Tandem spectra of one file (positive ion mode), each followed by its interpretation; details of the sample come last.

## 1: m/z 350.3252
151.0965:100[C6H15O4+ (C13H29N lost)] 89.0597:69 85.1013:32[C6H13+] 133.0860:18 333.2782:15 81.0700:10[C6H9+] 95.0855:9[C7H11+] 121.1013:6[C9H13+] 333.3043:6 135.1168:6[C10H15+] 83.0856:5[C6H11+] 109.1013:5[C8H13+] 107.0856:5[C8H11+] 93.0699:4[C7H9+] 212.1651:4 107.0703:4[C4H11O3+] 97.1012:3 114.0914:3 119.0854:3 227.2004:3 99.1166:3 332.2960:3 315.2674:3 79.0544:3 133.1009:3 149.1325:3 123.1169:3 95.0490:3 113.1324:2 111.1169:2
ID: Tentatively 2-[2-(2-tridecoxyethoxy)ethoxy]ethanol, CCCCCCCCCCCCCOCCOCCOCCO or a related isomer (C19H40O4, [M+NH4]+). tR 12.7 min.
Ranked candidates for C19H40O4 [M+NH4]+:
- 2-[2-(2-tridecoxyethoxy)ethoxy]ethanol, CCCCCCCCCCCCCOCCOCCOCCO (56%)
- none of these (44%)

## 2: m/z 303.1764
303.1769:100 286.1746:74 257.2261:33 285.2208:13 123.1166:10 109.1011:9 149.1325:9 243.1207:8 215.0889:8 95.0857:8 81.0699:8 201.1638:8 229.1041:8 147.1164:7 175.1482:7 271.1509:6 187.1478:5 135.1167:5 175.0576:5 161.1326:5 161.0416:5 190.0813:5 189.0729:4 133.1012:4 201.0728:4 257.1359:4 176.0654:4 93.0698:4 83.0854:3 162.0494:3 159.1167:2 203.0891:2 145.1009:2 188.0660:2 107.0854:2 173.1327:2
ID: Small ions: 161.1326 C12H17+, 149.1325 C11H17+, 147.1164 C11H15+, 135.1167 C10H15+, 133.1012 C10H13+, 123.1166 C9H15+, 109.1011 C8H13+, 95.0857 C7H11+, 93.0698 C7H9+, 81.0699 C6H9+. tR 12.8 min.

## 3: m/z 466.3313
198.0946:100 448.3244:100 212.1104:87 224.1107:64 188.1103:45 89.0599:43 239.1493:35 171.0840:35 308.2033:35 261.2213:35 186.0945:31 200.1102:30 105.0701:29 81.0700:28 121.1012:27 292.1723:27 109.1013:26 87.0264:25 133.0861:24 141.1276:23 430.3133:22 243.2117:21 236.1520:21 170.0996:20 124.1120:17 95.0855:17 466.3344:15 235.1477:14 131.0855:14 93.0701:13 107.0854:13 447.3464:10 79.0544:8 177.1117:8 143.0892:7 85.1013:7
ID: Small ions: 141.1276 C9H17O+, 131.0855 C10H11+, 124.1120 C8H14N+, 121.1012 C9H13+, 109.1013 C8H13+, 107.0854 C8H11+, 105.0701 C8H9+, 95.0855 C7H11+, 93.0701 C7H9+, 89.0599 C4H9O2+, 85.1013 C6H13+, 81.0700 C6H9+, 79.0544 C6H7+. Often a marker: 89.0599 (polyethylene glycol unit); isomers are possible. tR 13.0 min.

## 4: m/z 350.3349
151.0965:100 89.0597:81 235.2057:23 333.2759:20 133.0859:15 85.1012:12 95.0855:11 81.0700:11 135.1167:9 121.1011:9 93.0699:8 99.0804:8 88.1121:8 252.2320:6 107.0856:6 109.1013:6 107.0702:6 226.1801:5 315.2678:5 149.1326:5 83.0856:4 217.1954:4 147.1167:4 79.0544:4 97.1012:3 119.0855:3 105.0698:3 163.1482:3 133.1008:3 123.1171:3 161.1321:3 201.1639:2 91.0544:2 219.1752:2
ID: Small ions: 135.1167 C10H15+, 121.1011 C9H13+, 109.1013 C8H13+, 107.0856 C8H11+, 107.0702 C4H11O3+, 95.0855 C7H11+, 93.0699 C7H9+, 89.0597 C4H9O2+, 88.1121 C5H14N+, 85.1012 C6H13+, 81.0700 C6H9+. Often a marker: 89.0597 (polyethylene glycol unit); isomers are possible. tR 13.0 min.

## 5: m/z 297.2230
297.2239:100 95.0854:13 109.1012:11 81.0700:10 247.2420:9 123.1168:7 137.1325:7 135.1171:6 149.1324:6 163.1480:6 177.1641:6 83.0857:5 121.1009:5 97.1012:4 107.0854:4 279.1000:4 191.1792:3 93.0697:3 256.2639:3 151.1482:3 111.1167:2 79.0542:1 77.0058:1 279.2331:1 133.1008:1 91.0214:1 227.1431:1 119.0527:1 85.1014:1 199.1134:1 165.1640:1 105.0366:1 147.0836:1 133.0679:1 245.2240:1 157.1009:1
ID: Small ions: 165.1640 C12H21+, 163.1480 C12H19+, 151.1482 C11H19+, 149.1324 C11H17+, 137.1325 C10H17+, 135.1171 C10H15+, 123.1168 C9H15+, 121.1009 C9H13+, 111.1167 C8H15+, 109.1012 C8H13+, 107.0854 C8H11+, 97.1012 C7H13+, 95.0854 C7H11+, 93.0697 C7H9+, 85.1014 C6H13+, 83.0857 C6H11+, 81.0700 C6H9+, 79.0542 C6H7+. Candidate ion formulas, none certain: C18H33OS+ 0.11. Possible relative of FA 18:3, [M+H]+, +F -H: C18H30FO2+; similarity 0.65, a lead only. tR 13.1 min.

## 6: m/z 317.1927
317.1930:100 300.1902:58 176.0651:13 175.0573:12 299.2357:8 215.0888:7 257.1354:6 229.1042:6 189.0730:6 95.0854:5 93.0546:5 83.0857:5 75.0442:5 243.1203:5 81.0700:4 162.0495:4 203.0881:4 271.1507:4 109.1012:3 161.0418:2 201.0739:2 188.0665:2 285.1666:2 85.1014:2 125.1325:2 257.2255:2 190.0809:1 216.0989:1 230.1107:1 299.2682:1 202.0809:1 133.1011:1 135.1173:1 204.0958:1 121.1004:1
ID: Small ions: 109.1012 C8H13+, 95.0854 C7H11+, 93.0546 C3H9O3+, 83.0857 C6H11+, 81.0700 C6H9+, 75.0442 C3H7O2+. Candidate ion formulas, none certain: C20H29OS+ 0.19. tR 13.1 min.

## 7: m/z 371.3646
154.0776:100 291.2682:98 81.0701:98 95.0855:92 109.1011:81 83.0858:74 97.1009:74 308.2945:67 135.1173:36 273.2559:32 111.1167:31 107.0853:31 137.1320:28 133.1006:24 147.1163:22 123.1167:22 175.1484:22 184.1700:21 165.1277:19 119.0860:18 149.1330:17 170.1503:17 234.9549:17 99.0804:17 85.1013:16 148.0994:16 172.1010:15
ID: Small ions: 165.1277 C11H17O+, 149.1330 C11H17+, 147.1163 C11H15+, 137.1320 C10H17+, 135.1173 C10H15+, 133.1006 C10H13+, 123.1167 C9H15+, 119.0860 C9H11+, 111.1167 C8H15+, 109.1011 C8H13+, 107.0853 C8H11+, 97.1009 C7H13+, 95.0855 C7H11+, 85.1013 C6H13+, 83.0858 C6H11+, 81.0701 C6H9+. Candidate ion formulas, none certain: C22H47N2O2+ 0.12. tR 13.3 min.

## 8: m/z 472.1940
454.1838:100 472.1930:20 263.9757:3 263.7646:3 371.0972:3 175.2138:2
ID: Precursor loses H2O to 454.1838. Candidate ion formulas, none certain: C23H31NNaO8+ 0.63; C18H35NO11P+ 0.36. Top candidate: [M+Na]+ of C23H31NO8. tR 13.7 min.

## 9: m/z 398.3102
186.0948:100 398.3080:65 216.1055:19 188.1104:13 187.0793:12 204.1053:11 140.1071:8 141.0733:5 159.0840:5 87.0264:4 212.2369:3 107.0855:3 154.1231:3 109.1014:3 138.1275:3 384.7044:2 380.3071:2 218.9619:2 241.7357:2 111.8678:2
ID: Candidate ion formulas, none certain: C23H44NO2S+ 0.49. tR 14.1 min.

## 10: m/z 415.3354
398.3090:100[C23H44NO2S+ (NH3 lost)] 186.0947:75[C9H16NOS+] 216.1048:16[C10H18NO2S+ (C13H29N lost)] 187.0787:12[C9H15O2S+] 188.1104:8[C9H18NOS+] 204.1060:3 154.1229:3 159.0839:3 87.0264:2 140.1070:2 107.0857:2
ID: Ion formula probably C23H47N2O2S+. tR 14.1 min.

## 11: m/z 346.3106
105.0699:100[C8H9+] 346.3112:79[C23H40NO+ precursor] 122.0966:79[C8H12N+] 312.3297:9 216.8769:8 157.1232:7 161.1197:7 145.9569:6
ID: Tentatively N-(2-phenylethyl)pentadecanamide, CCCCCCCCCCCCCCC(=O)NCCc1ccccc1 or a related isomer (C23H39NO, [M+H]+). tR 14.2 min.
Ranked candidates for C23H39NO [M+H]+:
- N-(2-phenylethyl)pentadecanamide, CCCCCCCCCCCCCCC(=O)NCCc1ccccc1 (57%)
- none of these (43%)

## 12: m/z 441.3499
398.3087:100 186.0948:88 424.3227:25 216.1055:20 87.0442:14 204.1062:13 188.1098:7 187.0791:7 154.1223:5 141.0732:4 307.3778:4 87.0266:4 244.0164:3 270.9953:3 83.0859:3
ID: Precursor loses NH3 to 424.3227. Small ions: 87.0442 C4H7O2+. Candidate ion formulas, none certain: C25H49N2O2S+ 0.46. tR 14.3 min.

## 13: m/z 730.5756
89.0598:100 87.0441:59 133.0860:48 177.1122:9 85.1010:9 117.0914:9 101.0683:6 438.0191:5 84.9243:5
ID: Small ions: 117.0914 C6H13O2+, 89.0598 C4H9O2+, 87.0441 C4H7O2+, 85.1010 C6H13+. Often a marker: 89.0598 (polyethylene glycol unit); isomers are possible. tR 14.3 min.

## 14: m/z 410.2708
360.2354:100[C22H34NOS+ (CH6O2 lost)] 392.2635:45[C23H38NO2S+ (H2O lost)] 342.2244:41[C22H32NS+ (CH8O3 lost)] 152.0532:13[C8H10NS+] 178.0686:10[C10H12NS+] 192.0843:7[C11H14NS+] 150.0363:7[C8H8NS+] 87.0442:7[C4H7O2+] 123.1174:5[C9H15+] 107.0253:5 140.9765:5
ID: Ion C23H40NO3S+, likely [M+H]+ of C23H39NO3S; structure open. tR 14.5 min.

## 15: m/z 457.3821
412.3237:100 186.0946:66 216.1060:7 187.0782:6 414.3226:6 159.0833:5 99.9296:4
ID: Precursor loses C2H7N to 412.3237. Candidate ion formulas, none certain: C26H53N2O2S+ 0.10. tR 14.8 min.

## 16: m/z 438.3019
388.2662:100[C24H38NOS+ (CH6O2 lost)] 406.2769:68[C24H40NO2S+ (CH4O lost)] 370.2560:61[C24H36NS+ (CH8O3 lost)] 438.3035:59[C25H44NO3S+ precursor] 252.1413:21[C14H22NOS+ (C11H22O2 lost)] 166.1593:12[C11H20N+] 152.0526:11[C8H10NS+] 360.2713:11[C23H38NS+ (C2H6O3 lost)] 266.1566:11[C15H24NOS+ (C10H20O2 lost)] 95.0854:8[C7H11+] 420.2930:7[C25H42NO2S+ (H2O lost)] 138.0374:6[C7H8NS+] 109.1015:6[C8H13+] 101.0241:6[C4H5O3+] 126.0357:6 280.2585:5 205.9691:5 81.0698:5[C6H9+]
ID: Ion formula probably C25H44NO3S+. A better scan would help confirm this. tR 14.9 min.
